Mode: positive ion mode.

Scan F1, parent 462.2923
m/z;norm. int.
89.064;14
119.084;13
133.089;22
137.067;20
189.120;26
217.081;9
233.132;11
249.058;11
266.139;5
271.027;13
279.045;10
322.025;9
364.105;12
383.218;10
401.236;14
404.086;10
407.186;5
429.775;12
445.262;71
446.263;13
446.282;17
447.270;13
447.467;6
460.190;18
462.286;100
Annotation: Best ion formula, uncertain: C19H44NO11+. A better scan would help confirm this. tR 2.7 min.

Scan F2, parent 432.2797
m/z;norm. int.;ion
133.087;12;
153.052;5;
175.095;5;C8H15O4+
177.102;12;
221.139;6;C10H21O5+
232.922;4;
240.145;7;C9H22NO6+
321.051;4;
327.198;7;
359.062;5;
371.226;5;C16H35O9+ (C2H7NO lost)
415.254;100;C18H39O10+ (NH3 lost)
416.264;13;
432.282;49;C18H42NO10+ precursor
Annotation: Best ion formula, uncertain: C18H42NO10+. This ion alone may not settle the call. tR 2.8 min.

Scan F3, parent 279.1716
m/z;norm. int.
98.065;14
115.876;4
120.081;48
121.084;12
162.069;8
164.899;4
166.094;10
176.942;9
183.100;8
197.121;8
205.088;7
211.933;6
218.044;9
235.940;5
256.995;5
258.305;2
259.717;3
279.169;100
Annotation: Composition C15H23N2O3+; not identified further. A better scan would help confirm this. tR 2.8 min.

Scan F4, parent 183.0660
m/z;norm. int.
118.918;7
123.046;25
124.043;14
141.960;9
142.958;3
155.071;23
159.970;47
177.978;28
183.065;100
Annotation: Composition C9H11O4+; not identified further. A better scan would help confirm this. tR 2.8 min.

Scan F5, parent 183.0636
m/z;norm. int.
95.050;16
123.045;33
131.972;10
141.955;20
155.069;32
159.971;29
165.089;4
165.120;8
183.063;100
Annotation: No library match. No confident formula. Losses from the precursor: CO to 155.069. tR 2.8 min.

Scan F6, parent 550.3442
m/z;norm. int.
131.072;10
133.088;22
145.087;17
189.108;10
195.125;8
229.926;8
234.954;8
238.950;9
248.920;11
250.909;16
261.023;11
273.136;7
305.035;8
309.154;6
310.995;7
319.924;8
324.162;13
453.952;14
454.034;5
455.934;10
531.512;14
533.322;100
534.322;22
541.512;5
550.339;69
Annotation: Composition C23H52NO13+; not identified further. A better scan would help confirm this. tR 2.8 min.

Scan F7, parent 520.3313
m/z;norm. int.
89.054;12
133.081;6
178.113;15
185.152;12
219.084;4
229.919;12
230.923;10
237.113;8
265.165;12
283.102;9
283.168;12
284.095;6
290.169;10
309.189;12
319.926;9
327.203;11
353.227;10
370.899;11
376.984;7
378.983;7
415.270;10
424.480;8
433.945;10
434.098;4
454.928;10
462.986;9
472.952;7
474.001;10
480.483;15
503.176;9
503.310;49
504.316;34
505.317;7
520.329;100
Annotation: Best ion formula, uncertain: C22H50NO12+. A better scan would help confirm this. tR 2.9 min.

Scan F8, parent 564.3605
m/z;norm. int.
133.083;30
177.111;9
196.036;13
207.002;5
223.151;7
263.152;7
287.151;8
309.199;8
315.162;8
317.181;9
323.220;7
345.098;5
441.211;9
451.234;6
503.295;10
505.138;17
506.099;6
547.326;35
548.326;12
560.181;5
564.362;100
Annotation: Composition C24H54NO13+; not identified further. A better scan would help confirm this. tR 3.0 min.

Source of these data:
Organism: Homo sapiens
Acquired on: maXis
Preparation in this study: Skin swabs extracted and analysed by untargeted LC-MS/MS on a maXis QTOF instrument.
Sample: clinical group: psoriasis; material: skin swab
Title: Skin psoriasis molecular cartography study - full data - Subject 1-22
